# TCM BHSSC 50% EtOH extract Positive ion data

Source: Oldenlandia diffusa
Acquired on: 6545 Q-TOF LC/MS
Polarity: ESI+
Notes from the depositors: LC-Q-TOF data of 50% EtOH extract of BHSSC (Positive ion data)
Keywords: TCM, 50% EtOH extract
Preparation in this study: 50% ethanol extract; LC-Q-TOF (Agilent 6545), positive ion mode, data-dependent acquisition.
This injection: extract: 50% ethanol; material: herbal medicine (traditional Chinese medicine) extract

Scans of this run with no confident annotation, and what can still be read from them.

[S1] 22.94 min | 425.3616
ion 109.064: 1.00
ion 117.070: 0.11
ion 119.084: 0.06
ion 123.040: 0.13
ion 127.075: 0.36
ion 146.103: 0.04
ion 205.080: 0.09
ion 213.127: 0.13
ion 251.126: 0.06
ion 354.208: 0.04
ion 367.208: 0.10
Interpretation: Tentatively DINCH, CC(C)CCCCCCOC(=O)C1CCCCC1C(=O)OCCCCCCC(C)C (C26H48O4, [M+H]+). A better scan would help confirm this. Confidence 0.52.
Structure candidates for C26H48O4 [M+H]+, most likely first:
DINCH, CC(C)CCCCCCOC(=O)C1CCCCC1C(=O)OCCCCCCC(C)C: 0.52
dinonyl cyclohexane-1,2-dicarboxylate, CCCCCCCCCOC(=O)C1CCCCC1C(=O)OCCCCCCCCC: 0.09
something else: 0.39
Peaks:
109.064 = C7H9O+
117.070 = C9H9+
127.075 = C7H11O2+

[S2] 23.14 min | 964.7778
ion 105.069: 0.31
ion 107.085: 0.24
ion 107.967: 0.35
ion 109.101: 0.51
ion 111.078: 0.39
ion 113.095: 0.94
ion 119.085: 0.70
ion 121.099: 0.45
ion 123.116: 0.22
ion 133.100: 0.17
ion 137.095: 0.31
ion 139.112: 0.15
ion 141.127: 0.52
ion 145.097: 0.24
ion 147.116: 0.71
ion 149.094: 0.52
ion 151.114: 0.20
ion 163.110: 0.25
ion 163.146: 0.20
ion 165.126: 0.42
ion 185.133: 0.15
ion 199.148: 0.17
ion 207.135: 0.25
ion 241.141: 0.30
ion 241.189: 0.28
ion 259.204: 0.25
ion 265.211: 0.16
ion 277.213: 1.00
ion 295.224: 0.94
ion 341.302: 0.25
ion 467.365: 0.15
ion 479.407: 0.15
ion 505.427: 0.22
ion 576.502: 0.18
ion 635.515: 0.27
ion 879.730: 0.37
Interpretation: By mass alone: 147.116 C11H15+, 141.127 C9H17O+, 123.116 C9H15+, 119.085 C9H11+, 109.101 C8H13+, 107.085 C8H11+, 105.069 C8H9+. No confident formula. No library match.

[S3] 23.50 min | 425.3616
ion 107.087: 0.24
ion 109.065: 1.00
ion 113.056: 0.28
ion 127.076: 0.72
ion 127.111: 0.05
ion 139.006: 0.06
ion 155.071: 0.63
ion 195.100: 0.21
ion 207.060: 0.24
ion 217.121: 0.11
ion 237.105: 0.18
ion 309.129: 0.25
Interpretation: Tentative composition C26H49O4+. A better scan would help confirm this.

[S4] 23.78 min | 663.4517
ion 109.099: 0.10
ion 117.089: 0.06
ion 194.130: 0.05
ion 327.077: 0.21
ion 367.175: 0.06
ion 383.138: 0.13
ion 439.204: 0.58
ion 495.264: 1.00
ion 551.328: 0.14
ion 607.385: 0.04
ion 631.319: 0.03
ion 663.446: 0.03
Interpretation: [M+H]+ of C42H63O4P, probably Tris(2,4-di-tert-butylphenyl)phosphate, CC(C)(C)c1ccc(OP(=O)(Oc2ccc(C(C)(C)C)cc2C(C)(C)C)Oc2ccc(C(C)(C)C)cc2C(C)(C)C)c(C(C)(C)C)c1. A better scan would help confirm this. Confidence 0.74.
Structure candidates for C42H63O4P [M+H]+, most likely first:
Tris(2,4-di-tert-butylphenyl)phosphate, CC(C)(C)c1ccc(OP(=O)(Oc2ccc(C(C)(C)C)cc2C(C)(C)C)Oc2ccc(C(C)(C)C)cc2C(C)(C)C)c(C(C)(C)C)c1: 0.74
tris(3,5-ditert-butylphenyl) phosphate, CC(C)(C)c1cc(OP(=O)(Oc2cc(C(C)(C)C)cc(C(C)(C)C)c2)Oc2cc(C(C)(C)C)cc(C(C)(C)C)c2)cc(C(C)(C)C)c1: 0.04
something else: 0.22
Peaks:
327.077 = C18H16O4P+
383.138 = C22H24O4P+
495.264 = C30H40O4P+
663.446 = precursor

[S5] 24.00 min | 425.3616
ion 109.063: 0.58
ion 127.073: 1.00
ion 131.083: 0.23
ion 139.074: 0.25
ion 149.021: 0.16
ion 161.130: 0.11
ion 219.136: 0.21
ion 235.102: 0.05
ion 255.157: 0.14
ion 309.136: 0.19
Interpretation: C26H49O4+; most likely C26H48O4 as [M+H]+. No structure assigned. Some main peaks are unassigned, so the spectrum may be mixed.

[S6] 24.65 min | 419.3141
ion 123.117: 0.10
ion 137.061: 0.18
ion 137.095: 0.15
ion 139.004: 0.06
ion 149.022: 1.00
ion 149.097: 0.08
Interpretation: C26H43O4+; most likely C26H42O4 as [M+H]+. No structure assigned. Confidence 0.87.
Structure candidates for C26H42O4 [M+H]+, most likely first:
Diisononyl phthalate, CC(C)CCCCCCOC(=O)c1ccccc1C(=O)OCCCCCCC(C)C: 0.15
Octyl decyl phthalate, CCCCCCCCCCOC(=O)c1ccccc1C(=O)OCCCCCCCC: 0.06
Dinonyl phthalate, CCCCCCCCCOC(=O)c1ccccc1C(=O)OCCCCCCCCC: 0.03
something else: 0.76
Peaks:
123.117 = C9H15+
137.095 = C9H13O+
149.022 = C8H5O3+

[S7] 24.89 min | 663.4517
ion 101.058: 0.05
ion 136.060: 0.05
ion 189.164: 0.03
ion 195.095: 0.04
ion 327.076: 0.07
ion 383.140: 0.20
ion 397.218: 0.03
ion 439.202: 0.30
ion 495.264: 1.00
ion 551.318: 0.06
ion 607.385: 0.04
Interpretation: No confident formula. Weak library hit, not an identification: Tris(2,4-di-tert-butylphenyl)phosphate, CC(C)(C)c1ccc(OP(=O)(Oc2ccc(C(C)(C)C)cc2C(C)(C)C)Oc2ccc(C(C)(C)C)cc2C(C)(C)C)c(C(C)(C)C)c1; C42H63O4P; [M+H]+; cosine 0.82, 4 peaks.

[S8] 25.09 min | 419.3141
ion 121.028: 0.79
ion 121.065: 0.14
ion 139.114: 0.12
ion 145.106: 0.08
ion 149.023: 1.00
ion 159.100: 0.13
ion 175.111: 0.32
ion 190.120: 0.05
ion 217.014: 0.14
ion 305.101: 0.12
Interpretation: Likely Diisononyl phthalate, CC(C)CCCCCCOC(=O)c1ccccc1C(=O)OCCCCCCC(C)C or a close isomer (C26H42O4, [M+H]+). Confidence 0.71.
Structure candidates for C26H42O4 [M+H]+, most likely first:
Diisononyl phthalate, CC(C)CCCCCCOC(=O)c1ccccc1C(=O)OCCCCCCC(C)C: 0.29
Octyl decyl phthalate, CCCCCCCCCCOC(=O)c1ccccc1C(=O)OCCCCCCCC: 0.07
bis(2,6-dimethylheptan-2-yl) benzene-1,2-dicarboxylate, CC(C)CCCC(C)(C)OC(=O)c1ccccc1C(=O)OC(C)(C)CCCC(C)C: 0.06
Dinonyl phthalate, CCCCCCCCCOC(=O)c1ccccc1C(=O)OCCCCCCCCC: 0.05
1-O-heptyl 2-O-(9-methyldecyl) benzene-1,2-dicarboxylate, CCCCCCCOC(=O)c1ccccc1C(=O)OCCCCCCCCC(C)C: 0.04
something else: 0.49
Peaks:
121.028 = C7H5O2+
121.065 = C8H9O+
149.023 = C8H5O3+
175.111 = C12H15O+

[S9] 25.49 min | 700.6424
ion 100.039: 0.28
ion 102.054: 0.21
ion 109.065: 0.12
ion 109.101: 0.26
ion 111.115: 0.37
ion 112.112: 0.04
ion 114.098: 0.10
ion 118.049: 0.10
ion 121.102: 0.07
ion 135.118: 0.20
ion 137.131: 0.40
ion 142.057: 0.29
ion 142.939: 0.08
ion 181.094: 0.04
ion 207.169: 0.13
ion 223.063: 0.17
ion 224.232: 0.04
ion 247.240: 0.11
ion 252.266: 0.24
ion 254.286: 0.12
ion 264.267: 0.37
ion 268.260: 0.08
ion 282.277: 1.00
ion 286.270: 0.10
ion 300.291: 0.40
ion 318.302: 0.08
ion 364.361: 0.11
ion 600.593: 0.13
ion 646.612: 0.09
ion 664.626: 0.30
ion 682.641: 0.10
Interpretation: Tentative composition C42H86NO6+. Confidence 0.87.
Peaks:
100.039 = C4H6NO2+
102.054 = C4H8NO2+
109.065 = C7H9O+
109.101 = C8H13+
112.112 = C7H14N+
118.049 = C4H8NO3+
137.131 = C10H17+
247.240 = C18H31+
252.266 = C17H34N+
264.267 = C18H34N+
282.277 = C18H36NO+
646.612 = C42H80NO3+

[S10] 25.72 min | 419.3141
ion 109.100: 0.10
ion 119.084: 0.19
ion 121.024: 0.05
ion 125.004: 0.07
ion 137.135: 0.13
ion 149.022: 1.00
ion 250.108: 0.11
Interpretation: Tentatively Diisononyl phthalate, CC(C)CCCCCCOC(=O)c1ccccc1C(=O)OCCCCCCC(C)C or a related isomer (C26H42O4, [M+H]+). Likely class: Benzene and substituted derivatives. A better scan would help confirm this. Confidence 0.66.
Structure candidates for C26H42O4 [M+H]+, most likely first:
Diisononyl phthalate, CC(C)CCCCCCOC(=O)c1ccccc1C(=O)OCCCCCCC(C)C: 0.23
Dinonyl phthalate, CCCCCCCCCOC(=O)c1ccccc1C(=O)OCCCCCCCCC: 0.08
Octyl decyl phthalate, CCCCCCCCCCOC(=O)c1ccccc1C(=O)OCCCCCCCC: 0.05
2-O-(5-methylhexyl) 1-O-undecyl benzene-1,2-dicarboxylate, CCCCCCCCCCCOC(=O)c1ccccc1C(=O)OCCCCC(C)C: 0.03
something else: 0.61
Peaks:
109.100 = C8H13+
119.084 = C9H11+
149.022 = C8H5O3+

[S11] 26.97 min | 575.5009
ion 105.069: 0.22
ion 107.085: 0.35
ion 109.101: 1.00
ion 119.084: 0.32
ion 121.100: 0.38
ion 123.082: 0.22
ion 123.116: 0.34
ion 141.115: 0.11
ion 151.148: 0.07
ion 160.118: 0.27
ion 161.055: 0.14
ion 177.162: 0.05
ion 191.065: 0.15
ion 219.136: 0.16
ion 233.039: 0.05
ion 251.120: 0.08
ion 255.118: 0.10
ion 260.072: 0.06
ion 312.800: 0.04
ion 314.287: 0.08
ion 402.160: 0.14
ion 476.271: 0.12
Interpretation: Candidate ion formulas, none certain: C37H67O4+ 0.50. The first would be C37H66O4 as [M+H]+. Under C37H67O4+: fragments: 177.162 C13H21+, 151.148 C11H19+, 123.116 C9H15+, 119.084 C9H11+, 109.101 C8H13+, 107.085 C8H11+, 105.069 C8H9+. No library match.

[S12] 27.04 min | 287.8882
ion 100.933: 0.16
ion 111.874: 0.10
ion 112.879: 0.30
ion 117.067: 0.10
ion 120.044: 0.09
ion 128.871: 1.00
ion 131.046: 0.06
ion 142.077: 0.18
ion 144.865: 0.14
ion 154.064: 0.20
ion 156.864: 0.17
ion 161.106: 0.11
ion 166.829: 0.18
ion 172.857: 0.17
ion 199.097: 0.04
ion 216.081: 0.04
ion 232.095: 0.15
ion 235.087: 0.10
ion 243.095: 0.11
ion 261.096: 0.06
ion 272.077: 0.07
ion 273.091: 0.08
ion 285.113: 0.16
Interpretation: Likely inorganic or metal-containing ion. A better scan would help confirm this. Confidence 0.78.

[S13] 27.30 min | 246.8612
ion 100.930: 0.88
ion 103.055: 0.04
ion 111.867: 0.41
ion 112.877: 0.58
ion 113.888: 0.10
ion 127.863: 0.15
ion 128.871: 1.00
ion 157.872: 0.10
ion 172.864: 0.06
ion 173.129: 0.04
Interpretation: Likely inorganic or metal-containing ion. Confidence 0.80.

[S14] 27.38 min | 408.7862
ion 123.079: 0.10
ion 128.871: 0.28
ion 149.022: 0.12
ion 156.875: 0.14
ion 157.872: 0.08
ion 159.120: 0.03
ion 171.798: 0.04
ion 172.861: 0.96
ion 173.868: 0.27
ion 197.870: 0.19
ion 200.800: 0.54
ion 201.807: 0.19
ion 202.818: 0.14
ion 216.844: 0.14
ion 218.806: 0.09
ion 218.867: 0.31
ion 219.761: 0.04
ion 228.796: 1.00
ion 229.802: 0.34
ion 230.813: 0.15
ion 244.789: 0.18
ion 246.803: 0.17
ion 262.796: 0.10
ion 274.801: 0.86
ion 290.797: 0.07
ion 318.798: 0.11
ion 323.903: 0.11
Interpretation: Likely inorganic or metal-containing ion. Confidence 0.80.

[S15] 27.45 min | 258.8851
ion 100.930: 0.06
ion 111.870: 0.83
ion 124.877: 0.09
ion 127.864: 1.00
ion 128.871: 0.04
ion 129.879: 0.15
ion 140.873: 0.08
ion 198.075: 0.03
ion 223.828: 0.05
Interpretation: Likely inorganic or metal-containing ion. Confidence 0.80.

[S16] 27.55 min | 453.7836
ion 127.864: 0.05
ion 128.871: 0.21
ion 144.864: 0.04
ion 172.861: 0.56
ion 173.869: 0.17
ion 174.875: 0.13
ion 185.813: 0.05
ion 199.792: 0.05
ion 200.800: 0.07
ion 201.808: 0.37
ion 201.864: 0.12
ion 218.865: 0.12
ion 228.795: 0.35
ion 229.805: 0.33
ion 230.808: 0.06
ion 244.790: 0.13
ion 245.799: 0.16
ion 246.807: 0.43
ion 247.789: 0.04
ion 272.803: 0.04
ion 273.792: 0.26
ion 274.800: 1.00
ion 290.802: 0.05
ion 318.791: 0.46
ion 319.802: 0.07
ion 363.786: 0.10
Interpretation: Likely inorganic or metal-containing ion. Confidence 0.80.

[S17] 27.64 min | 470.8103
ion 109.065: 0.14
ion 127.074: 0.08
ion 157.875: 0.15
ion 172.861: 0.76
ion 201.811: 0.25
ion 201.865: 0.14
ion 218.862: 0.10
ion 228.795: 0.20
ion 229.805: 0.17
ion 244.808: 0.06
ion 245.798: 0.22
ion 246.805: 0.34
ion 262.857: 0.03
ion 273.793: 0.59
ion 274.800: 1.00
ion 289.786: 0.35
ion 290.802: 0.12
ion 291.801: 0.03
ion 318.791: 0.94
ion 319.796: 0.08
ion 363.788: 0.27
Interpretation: Likely inorganic or metal-containing ion. Confidence 0.80.

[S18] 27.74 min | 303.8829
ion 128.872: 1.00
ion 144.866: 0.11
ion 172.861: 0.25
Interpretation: Likely inorganic or metal-containing ion. Confidence 0.65.
